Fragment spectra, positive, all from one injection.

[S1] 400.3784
(129.091, 42) = C7H13O2+;
(298.310, 32) = C19H40NO+;
(311.294, 12) = C20H39O2+ (loss of C4H11NO);
(400.378, 100) = precursor
Tentative composition C24H50NO3+. Confidence 0.74. Eluted at 1805 s.

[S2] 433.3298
(98.984, 27);
(109.101, 8) = C8H13+;
(119.085, 24) = C9H11+;
(149.023, 100) = C8H5O3+;
(312.296, 10);
(313.300, 18);
(363.198, 9);
(377.185, 10);
(377.260, 6);
(397.306, 32)
Tentative composition C27H45O4+. This scan alone may not settle the call. Confidence 0.75. Eluted at 1816 s.

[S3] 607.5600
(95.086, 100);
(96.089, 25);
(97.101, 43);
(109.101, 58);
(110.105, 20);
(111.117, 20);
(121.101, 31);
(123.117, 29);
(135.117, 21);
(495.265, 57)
Low-mass fragments fit 135.117 C10H15+, 123.117 C9H15+, 121.101 C9H13+, 111.117 C8H15+, 109.101 C8H13+, 97.101 C7H13+, 95.086 C7H11+. Eluted at 1822 s.

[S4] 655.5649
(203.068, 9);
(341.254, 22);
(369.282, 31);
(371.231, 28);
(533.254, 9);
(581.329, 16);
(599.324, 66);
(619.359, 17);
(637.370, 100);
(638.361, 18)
Composition C43H75O4+; not identified further. This scan alone may not settle the call. Much of the strong signal is not assigned to this ion. Eluted at 1833 s.

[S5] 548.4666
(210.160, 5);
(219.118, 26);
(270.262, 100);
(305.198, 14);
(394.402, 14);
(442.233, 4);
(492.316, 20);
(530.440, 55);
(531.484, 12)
Tentative composition C34H62NO4+. This scan alone may not settle the call. Much of the strong signal is not assigned to this ion. Eluted at 1834 s.

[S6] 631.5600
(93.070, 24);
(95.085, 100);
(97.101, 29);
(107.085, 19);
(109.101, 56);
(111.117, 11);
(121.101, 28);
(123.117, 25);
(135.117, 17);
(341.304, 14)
Formula candidates: C36H75N2O6+ 0.45. Low-mass fragments fit 135.117 C10H15+, 123.117 C9H15+, 121.101 C9H13+, 111.117 C8H15+, 109.101 C8H13+, 107.085 C8H11+, 97.101 C7H13+, 95.085 C7H11+, 93.070 C7H9+. Eluted at 1862 s.

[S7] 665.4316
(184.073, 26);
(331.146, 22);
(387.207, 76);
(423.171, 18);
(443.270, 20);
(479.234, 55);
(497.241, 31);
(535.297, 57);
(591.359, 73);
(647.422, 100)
Formula candidates: C43H57N2O4+ 0.20. Mass differences fit H2O to 647.422. Eluted at 1869 s.

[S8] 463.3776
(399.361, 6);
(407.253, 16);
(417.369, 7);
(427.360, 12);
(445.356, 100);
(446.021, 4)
Composition C29H51O4+; not identified further. This scan alone may not settle the call. Much of the strong signal is not assigned to this ion. Eluted at 1872 s.

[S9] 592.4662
(104.107, 100) = C5H14NO+;
(184.073, 17) = C5H15NO4P+;
(298.310, 12) = C19H40NO+
Likely formula C32H66NO6P ([M+H]+, ion C32H67NO6P+). Confidence 0.97. Eluted at 1873 s.

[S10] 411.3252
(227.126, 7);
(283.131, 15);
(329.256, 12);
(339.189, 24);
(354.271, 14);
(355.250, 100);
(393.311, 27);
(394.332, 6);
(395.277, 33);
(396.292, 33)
Tentative composition C28H43O2+. This scan alone may not settle the call. Much of the strong signal is not assigned to this ion. Eluted at 1904 s.

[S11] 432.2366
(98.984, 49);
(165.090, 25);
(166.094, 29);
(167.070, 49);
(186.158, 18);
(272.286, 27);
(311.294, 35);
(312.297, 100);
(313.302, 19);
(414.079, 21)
Tentative composition C24H34NO6+. This scan alone may not settle the call. Much of the strong signal is not assigned to this ion. Eluted at 1934 s.

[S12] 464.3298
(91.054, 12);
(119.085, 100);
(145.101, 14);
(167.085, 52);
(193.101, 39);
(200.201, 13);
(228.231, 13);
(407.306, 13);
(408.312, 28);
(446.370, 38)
Low-mass fragments fit 145.101 C11H13+, 119.085 C9H11+, 91.054 C7H7+. Eluted at 1934 s.

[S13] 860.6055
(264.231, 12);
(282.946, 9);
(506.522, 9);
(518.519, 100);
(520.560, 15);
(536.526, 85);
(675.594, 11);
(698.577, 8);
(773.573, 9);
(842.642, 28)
Composition C46H86NO13+; not identified further. This scan alone may not settle the call. Eluted at 1937 s.

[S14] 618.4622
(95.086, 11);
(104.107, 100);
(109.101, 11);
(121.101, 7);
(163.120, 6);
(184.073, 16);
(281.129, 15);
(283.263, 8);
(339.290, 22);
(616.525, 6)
Low-mass fragments fit 121.101 C9H13+, 109.101 C8H13+, 104.107 C5H14NO+, 95.086 C7H11+. Eluted at 1941 s.

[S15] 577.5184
(93.070, 12) = C7H9+;
(95.085, 100) = C7H11+;
(97.101, 40) = C7H13+;
(107.085, 15) = C8H11+;
(109.101, 61) = C8H13+;
(111.117, 16) = C8H15+;
(121.101, 31) = C9H13+;
(123.117, 24) = C9H15+;
(135.117, 29) = C10H15+;
(577.519, 11) = precursor
Likely formula C37H70O5 ([M+H-H2O]+, ion C37H69O4+). Confidence 0.92. Eluted at 1944 s.

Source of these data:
Species: Homo sapiens
Instrument: LTQ Orbitrap Velos
Preparation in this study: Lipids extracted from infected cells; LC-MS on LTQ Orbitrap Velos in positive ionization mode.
This injection: time: 12 h post-infection; strain: 2B4; method: lipidomics, positive ionization, LTQ Orbitrap Velos; treatment: mock infection; material: cells; dose: MOI 5
Project: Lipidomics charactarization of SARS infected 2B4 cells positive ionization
